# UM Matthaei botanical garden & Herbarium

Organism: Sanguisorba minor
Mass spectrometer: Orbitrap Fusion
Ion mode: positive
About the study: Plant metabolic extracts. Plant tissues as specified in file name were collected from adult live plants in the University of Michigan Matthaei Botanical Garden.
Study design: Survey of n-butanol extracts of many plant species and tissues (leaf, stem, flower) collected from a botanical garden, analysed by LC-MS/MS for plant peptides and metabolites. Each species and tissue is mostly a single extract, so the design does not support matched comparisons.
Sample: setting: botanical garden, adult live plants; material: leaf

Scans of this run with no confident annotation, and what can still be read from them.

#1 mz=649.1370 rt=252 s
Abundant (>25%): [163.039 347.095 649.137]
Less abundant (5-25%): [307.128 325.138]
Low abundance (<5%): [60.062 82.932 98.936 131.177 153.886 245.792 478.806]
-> Composition C27H30NaO17+; not identified further. This scan alone may not settle the call. Estimated probability 0.94.
Fragment ions: m/z 649.137 C27H30NaO17+ precursor; m/z 347.095 C12H20NaO10+; m/z 163.039 C9H7O3+
Possible structures for C27H30O17 [M+Na]+ (probability): Hypoletin 8-gentiobioside, O=c1cc(-c2ccc(O)c(O)c2)oc2c(OC3OC(COC4OC(CO)C(O)C(O)C4O)C(O)C(O)C3O)c(O)cc(O)c12 (5%); O=c1cc(-c2cc(O)c(O)c(OC3OC(COC4OC(CO)C(O)C(O)C4O)C(O)C(O)C3O)c2)oc2cc(O)cc(O)c12 (3%); O=c1cc(-c2ccc(O)c(O)c2)oc2cc(OC3OC(COC4OC(CO)C(O)C(O)C4O)C(O)C(O)C3O)c(O)c(O)c12 (3%); 6-hydroxyluteolin 7-O-laminaribioside, O=c1cc(-c2ccc(O)c(O)c2)oc2cc(OC3OC(CO)C(O)C(OC4OC(CO)C(O)C(O)C4O)C3O)c(O)c(O)c12 (3%); something else (86%)

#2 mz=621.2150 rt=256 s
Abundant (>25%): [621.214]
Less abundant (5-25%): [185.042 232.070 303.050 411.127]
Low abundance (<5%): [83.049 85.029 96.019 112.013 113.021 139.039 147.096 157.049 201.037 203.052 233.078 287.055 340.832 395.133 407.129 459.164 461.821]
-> Ion C28H38NaO14+, likely [M+Na]+ of C28H38O14; structure open. Likely class: Lignan glycosides. Estimated probability 0.99.
Fragment ions: m/z 621.214 C28H38NaO14+ precursor; m/z 459.164 C22H28NaO9+; m/z 411.127 C17H24NaO10+; m/z 287.055 C15H11O6+; m/z 233.078 C11H14NaO4+; m/z 232.070 C11H13NaO4+•; m/z 203.052 C6H12NaO6+; m/z 201.037 C6H10NaO6+; m/z 185.042 C6H10NaO5+; m/z 139.039 C7H7O3+; m/z 113.021 C3H6NaO3+; m/z 85.029 C4H5O2+; m/z 83.049 C5H7O+
Possible structures for C28H38O14 [M+Na]+ (probability): COc1cc(C(O)C(COC2OC(CO)C(O)C(O)C2O)Oc2c(OC)cc(CC=CO)cc2OC)cc(OC)c1O (30%); COc1cc(C(O)C(COC2C(O)OC(CO)C(O)C2O)Oc2c(OC)cc(C=CCO)cc2OC)cc(OC)c1O (6%); something else (64%)

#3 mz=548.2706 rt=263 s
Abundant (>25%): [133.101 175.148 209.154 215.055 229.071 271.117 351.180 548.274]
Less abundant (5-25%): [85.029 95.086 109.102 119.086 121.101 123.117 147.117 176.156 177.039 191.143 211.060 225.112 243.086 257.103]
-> Ion C25H42NO12+, likely [M+NH4]+ of C25H38O12; structure open. Estimated probability 0.88.
Fragment ions: m/z 548.274 C25H42NO12+ precursor; m/z 351.180 C19H27O6+; m/z 271.117 C13H19O6+; m/z 257.103 C12H17O6+; m/z 243.086 C11H15O6+; m/z 229.071 C10H13O6+; m/z 225.112 C12H17O4+; m/z 215.055 C9H11O6+; m/z 211.060 C10H11O5+; m/z 209.154 C13H21O2+; m/z 191.143 C13H19O+; m/z 177.039 C6H9O6+; m/z 175.148 C13H19+; m/z 147.117 C11H15+; m/z 133.101 C10H13+; m/z 123.117 C9H15+; m/z 121.101 C9H13+; m/z 119.086 C9H11+; m/z 109.102 C8H13+; m/z 95.086 C7H11+; m/z 85.029 C4H5O2+

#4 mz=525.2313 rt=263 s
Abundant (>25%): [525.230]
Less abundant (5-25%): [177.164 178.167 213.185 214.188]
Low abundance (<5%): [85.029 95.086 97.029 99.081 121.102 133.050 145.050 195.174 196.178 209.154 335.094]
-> Ion formula probably C24H38NaO11+. This ion alone may not settle the call.

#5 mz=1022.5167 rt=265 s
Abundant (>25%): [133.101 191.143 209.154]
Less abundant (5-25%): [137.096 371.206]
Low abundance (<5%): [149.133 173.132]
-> Ion formula probably C48H80NO22+. Estimated probability 0.78.
Fragment ions: m/z 371.206 C19H31O7+; m/z 209.154 C13H21O2+; m/z 191.143 C13H19O+; m/z 137.096 C9H13O+; m/z 133.101 C10H13+

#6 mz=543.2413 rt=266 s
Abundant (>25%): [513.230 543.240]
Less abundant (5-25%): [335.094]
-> Ion formula probably C24H40NaO12+. Estimated probability 0.87.
Fragment ions: m/z 543.240 C24H40NaO12+ precursor; m/z 513.230 C23H38NaO11+ (loss of CH2O); m/z 335.094 C11H20NaO10+

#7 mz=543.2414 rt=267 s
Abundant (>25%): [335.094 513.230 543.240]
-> Ion formula probably C24H40NaO12+. Estimated probability 0.87.
Fragment ions: m/z 543.240 C24H40NaO12+ precursor; m/z 513.230 C23H38NaO11+ (loss of CH2O); m/z 335.094 C11H20NaO10+

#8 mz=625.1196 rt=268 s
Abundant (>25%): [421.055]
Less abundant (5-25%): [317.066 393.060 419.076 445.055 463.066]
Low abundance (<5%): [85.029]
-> Neutral losses: C6H10O5 to 463.066. Candidate ion formulas, none certain: C30H25O15+ 0.86. Top candidate: [M+H]+ of C30H24O15. If C30H25O15+: assigned ions: 463.066 C24H15O10+, 445.055 C24H13O9+, 421.055 C22H13O9+, 419.076 C23H15O8+, 393.060 C21H13O8+, 317.066 C16H13O7+. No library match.

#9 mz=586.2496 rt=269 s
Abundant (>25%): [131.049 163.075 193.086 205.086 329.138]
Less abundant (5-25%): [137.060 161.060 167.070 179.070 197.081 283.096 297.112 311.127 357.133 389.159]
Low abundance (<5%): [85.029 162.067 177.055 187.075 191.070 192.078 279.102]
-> Tentatively COc1cc(C=CCO)ccc1OC(CO)C(OC1OC(CO)C(O)C(O)C1O)c1cc(OC)c(O)c(OC)c1 or a related isomer (C27H36O13, [M+NH4]+). Estimated probability 0.51.
Fragment ions: m/z 389.159 C21H25O7+; m/z 329.138 C19H21O5+; m/z 311.127 C19H19O4+; m/z 297.112 C18H17O4+; m/z 283.096 C17H15O4+; m/z 205.086 C12H13O3+; m/z 197.081 C10H13O4+; m/z 193.086 C11H13O3+; m/z 187.075 C12H11O2+; m/z 179.070 C10H11O3+; m/z 167.070 C9H11O3+; m/z 163.075 C10H11O2+; m/z 161.060 C10H9O2+; m/z 137.060 C8H9O2+; m/z 131.049 C9H7O+
Possible structures for C27H36O13 [M+NH4]+ (probability): COc1cc(C=CCO)ccc1OC(CO)C(OC1OC(CO)C(O)C(O)C1O)c1cc(OC)c(O)c(OC)c1 (32%); COc1cc(C=CCO)ccc1OC(CO)C(O)c1cc(OC)c(OC2OC(CO)C(O)C(O)C2O)c(OC)c1 (7%); something else (61%)

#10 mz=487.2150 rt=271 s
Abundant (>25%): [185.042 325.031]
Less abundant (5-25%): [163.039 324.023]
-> Ion formula probably C23H35O11+. This scan alone may not settle the call.

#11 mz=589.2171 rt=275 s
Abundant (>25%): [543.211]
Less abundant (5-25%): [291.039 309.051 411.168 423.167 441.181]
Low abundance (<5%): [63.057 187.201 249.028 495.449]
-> Neutral losses: CH2O2 to 543.211. Candidate ion formulas, none certain: C23H41O15S+ 0.45; C32H33N2O9+ 0.18. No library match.

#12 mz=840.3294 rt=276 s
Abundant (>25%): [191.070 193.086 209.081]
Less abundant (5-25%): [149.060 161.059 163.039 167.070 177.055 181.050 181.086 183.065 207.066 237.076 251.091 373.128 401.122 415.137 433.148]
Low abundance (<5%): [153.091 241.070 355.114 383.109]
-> Ion C39H54NO19+, likely [M+NH4]+ of C39H50O19; structure open. Estimated probability 0.79.
Fragment ions: m/z 433.148 C22H25O9+; m/z 415.137 C32H17N+•; m/z 401.122 C21H21O8+; m/z 383.109 C28H15O2+; m/z 373.128 C20H21O7+; m/z 355.114 C27H15O+; m/z 251.091 C13H15O5+; m/z 241.070 C11H13O6+; m/z 237.076 C12H13O5+; m/z 209.081 C11H13O4+; m/z 207.066 C11H11O4+; m/z 193.086 C11H13O3+; m/z 191.070 C11H11O3+; m/z 183.065 C9H11O4+; m/z 181.086 C10H13O3+; m/z 181.050 C9H9O4+; m/z 177.055 C10H9O3+; m/z 167.070 C9H11O3+; m/z 163.039 C9H7O3+; m/z 161.059 C10H9O2+; m/z 153.091 C9H13O2+; m/z 149.060 C9H9O2+

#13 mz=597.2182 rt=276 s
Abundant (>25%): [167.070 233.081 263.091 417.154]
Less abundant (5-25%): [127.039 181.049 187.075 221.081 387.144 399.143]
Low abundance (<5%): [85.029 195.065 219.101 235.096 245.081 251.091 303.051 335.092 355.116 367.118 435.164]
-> Tentatively COc1cc(C(=O)C2COC(c3cc(OC)c(OC4OC(CO)C(O)C(O)C4O)c(OC)c3)C2CO)cc(OC)c1O or a related isomer (C28H36O14, [M+H]+). Likely class: Lignan glycosides. Estimated probability 0.52.
Fragment ions: m/z 417.154 C22H25O8+; m/z 399.143 C22H23O7+; m/z 387.144 C21H23O7+; m/z 263.091 C14H15O5+; m/z 233.081 C13H13O4+; m/z 221.081 C12H13O4+; m/z 187.075 C12H11O2+; m/z 181.049 C9H9O4+; m/z 167.070 C9H11O3+; m/z 127.039 C6H7O3+

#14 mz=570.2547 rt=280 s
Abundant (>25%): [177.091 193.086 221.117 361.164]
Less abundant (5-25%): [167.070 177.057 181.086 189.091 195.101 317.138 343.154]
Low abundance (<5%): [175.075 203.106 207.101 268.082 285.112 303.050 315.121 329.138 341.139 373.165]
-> Tentatively COc1cc(C2Oc3c(OC)cc(CCCO)cc3C2COC2OC(CO)C(O)C(O)C2O)cc(OC)c1O or a related isomer (C27H36O12, [M+NH4]+). Likely class: 2-arylbenzofuran flavonoids. Estimated probability 0.52.
Fragment ions: m/z 361.164 C20H25O6+; m/z 343.154 C20H23O5+; m/z 317.138 C18H21O5+; m/z 303.050 C15H11O7+; m/z 221.117 C13H17O3+; m/z 195.101 C11H15O3+; m/z 193.086 C11H13O3+; m/z 189.091 C12H13O2+; m/z 181.086 C10H13O3+; m/z 177.091 C11H13O2+; m/z 167.070 C9H11O3+
Possible structures for C27H36O12 [M+NH4]+ (probability): COc1cc(C2Oc3c(OC)cc(CCCO)cc3C2COC2OC(CO)C(O)C(O)C2O)cc(OC)c1O (25%); something else (75%)

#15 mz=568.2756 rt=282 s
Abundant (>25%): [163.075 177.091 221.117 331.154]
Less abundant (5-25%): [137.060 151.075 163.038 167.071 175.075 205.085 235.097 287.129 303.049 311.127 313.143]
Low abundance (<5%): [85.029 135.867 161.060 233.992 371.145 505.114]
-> Ion formula probably C28H42NO11+. Estimated probability 0.63.
Fragment ions: m/z 331.154 C19H23O5+; m/z 313.143 C19H21O4+; m/z 311.127 C19H19O4+; m/z 303.049 C15H11O7+; m/z 287.129 C17H19O4+; m/z 235.097 C13H15O4+; m/z 221.117 C13H17O3+; m/z 205.085 C12H13O3+; m/z 177.091 C11H13O2+; m/z 175.075 C11H11O2+; m/z 167.071 C9H11O3+; m/z 163.075 C10H11O2+; m/z 151.075 C9H11O2+; m/z 137.060 C8H9O2+

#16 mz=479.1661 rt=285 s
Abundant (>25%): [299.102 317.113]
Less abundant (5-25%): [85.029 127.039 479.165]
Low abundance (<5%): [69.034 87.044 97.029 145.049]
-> Ion C22H27N2O10+, likely [M+H]+ of C22H26N2O10; structure open. Estimated probability 0.73.
Fragment ions: m/z 479.165 C22H27N2O10+ precursor; m/z 317.113 C16H17N2O5+; m/z 299.102 C16H15N2O4+; m/z 145.049 C6H9O4+; m/z 127.039 C6H7O3+; m/z 97.029 C5H5O2+; m/z 85.029 C4H5O2+

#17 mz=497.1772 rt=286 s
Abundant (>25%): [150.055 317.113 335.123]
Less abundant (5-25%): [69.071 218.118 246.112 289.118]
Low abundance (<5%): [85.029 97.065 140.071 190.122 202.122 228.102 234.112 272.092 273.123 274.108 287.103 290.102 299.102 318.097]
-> Ion C22H29N2O11+, likely [M+H]+ of C22H28N2O11; structure open. Estimated probability 0.72.
Fragment ions: m/z 335.123 C16H19N2O6+; m/z 317.113 C16H17N2O5+; m/z 289.118 C15H17N2O4+; m/z 246.112 C14H16NO3+; m/z 218.118 C13H16NO2+; m/z 150.055 C8H8NO2+; m/z 69.071 C5H9+

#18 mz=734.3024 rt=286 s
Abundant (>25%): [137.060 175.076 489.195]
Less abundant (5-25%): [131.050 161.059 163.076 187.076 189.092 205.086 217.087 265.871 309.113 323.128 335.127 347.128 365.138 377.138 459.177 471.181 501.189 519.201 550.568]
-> Ion C36H48NO15+, likely [M+NH4]+ of C36H44O15; structure open. Estimated probability 0.90.
Fragment ions: m/z 377.138 C23H21O5+; m/z 365.138 C22H21O5+; m/z 347.128 C22H19O4+; m/z 335.127 C21H19O4+; m/z 323.128 C20H19O4+; m/z 309.113 C19H17O4+; m/z 217.087 C13H13O3+; m/z 205.086 C12H13O3+; m/z 189.092 C12H13O2+; m/z 187.076 C12H11O2+; m/z 175.076 C11H11O2+; m/z 163.076 C10H11O2+; m/z 161.059 C10H9O2+; m/z 137.060 C8H9O2+; m/z 131.050 C9H7O+

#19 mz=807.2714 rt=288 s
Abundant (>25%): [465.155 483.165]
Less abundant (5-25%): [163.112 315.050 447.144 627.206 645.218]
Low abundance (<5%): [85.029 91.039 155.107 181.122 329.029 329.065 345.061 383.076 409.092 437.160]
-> Ion C38H47O19+, likely [M+H]+ of C38H46O19; structure open. Estimated probability 0.77.
Fragment ions: m/z 645.218 C32H37O14+; m/z 627.206 C32H35O13+; m/z 483.165 C26H27O9+; m/z 465.155 C26H25O8+; m/z 447.144 C26H23O7+; m/z 409.092 C22H17O8+; m/z 383.076 C20H15O8+; m/z 315.050 C16H11O7+; m/z 163.112 C11H15O+; m/z 85.029 C4H5O2+

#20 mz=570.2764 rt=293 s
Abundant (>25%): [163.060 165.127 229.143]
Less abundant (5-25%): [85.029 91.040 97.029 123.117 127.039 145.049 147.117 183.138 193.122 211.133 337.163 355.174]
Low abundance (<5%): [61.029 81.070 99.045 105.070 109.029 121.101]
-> Ion formula probably C24H44NO14+. Estimated probability 0.51.
Fragment ions: m/z 229.143 C12H21O4+; m/z 211.133 C12H19O3+; m/z 193.122 C12H17O2+; m/z 183.138 C11H19O2+; m/z 165.127 C11H17O+; m/z 163.060 C6H11O5+; m/z 147.117 C11H15+; m/z 145.049 C6H9O4+; m/z 127.039 C6H7O3+; m/z 123.117 C9H15+; m/z 97.029 C5H5O2+; m/z 91.040 C3H7O3+; m/z 85.029 C4H5O2+

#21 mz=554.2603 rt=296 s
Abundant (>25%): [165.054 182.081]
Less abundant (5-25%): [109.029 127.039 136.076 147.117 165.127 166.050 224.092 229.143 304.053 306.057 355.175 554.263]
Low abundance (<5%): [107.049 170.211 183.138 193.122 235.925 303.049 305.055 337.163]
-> Ion formula probably C27H40NO11+. Estimated probability 0.68.
Fragment ions: m/z 554.263 C27H40NO11+ precursor; m/z 355.175 C18H27O7+; m/z 229.143 C12H21O4+; m/z 224.092 C11H14NO4+; m/z 183.138 C11H19O2+; m/z 182.081 C9H12NO3+; m/z 166.050 C8H8NO3+; m/z 165.127 C11H17O+; m/z 165.054 C9H9O3+; m/z 147.117 C11H15+; m/z 136.076 C8H10NO+; m/z 127.039 C6H7O3+; m/z 109.029 C6H5O2+

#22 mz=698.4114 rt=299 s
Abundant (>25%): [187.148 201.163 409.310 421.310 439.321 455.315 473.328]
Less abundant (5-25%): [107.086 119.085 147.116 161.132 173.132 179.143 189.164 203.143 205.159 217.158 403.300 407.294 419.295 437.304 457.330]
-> Tentatively CC1(C)CCC2(C(=O)OC3OC(CO)C(O)C(O)C3O)CCC3(C)C(=CCC4C5(C)CC(O)C(O)C(C)(OC=O)C5CCC43C)C2C1O or a related isomer (C36H56O12, [M+NH4]+). Estimated probability 0.51.
Fragment ions: m/z 473.328 C29H45O5+; m/z 457.330 C29H45O4+; m/z 455.315 C29H43O4+; m/z 439.321 C29H43O3+; m/z 409.310 C28H41O2+; m/z 217.158 C15H21O+; m/z 205.159 C14H21O+; m/z 203.143 C14H19O+; m/z 201.163 C15H21+; m/z 189.164 C14H21+; m/z 187.148 C14H19+; m/z 179.143 C12H19O+; m/z 173.132 C13H17+; m/z 161.132 C12H17+; m/z 147.116 C11H15+; m/z 119.085 C9H11+; m/z 107.086 C8H11+
Possible structures for C36H56O12 [M+NH4]+ (probability): Suavissimoside R1, CC1CCC2(C(=O)OC3OC(CO)C(O)C(O)C3O)CCC3(C)C(=CCC4C5(C)CC(O)C(O)C(C)(C(=O)O)C5CCC43C)C2C1(C)O (6%); CC1CCC2(C(=O)OC3OC(CO)C(O)C(O)C3O)CCC3(C)C(=CCC4C5(C)CC(O)C(O)C(C)(OC=O)C5CCC43C)C2C1(C)O (5%); CC1(C)CCC2(C(=O)OC3OC(CO)C(O)C(O)C3O)CCC3(C)C(=CCC4C5(C)CC(O)C(O)C(C)(OC=O)C5CCC43C)C2C1O (5%); CC1(C)CCC2(C(=O)OC3OC(CO)C(O)C(O)C3O)CCC3(C)C(=CCC4C5(C)CC(O)C(O)C(C)(C(=O)O)C5CCC43C)C2C1O (4%); something else (80%)
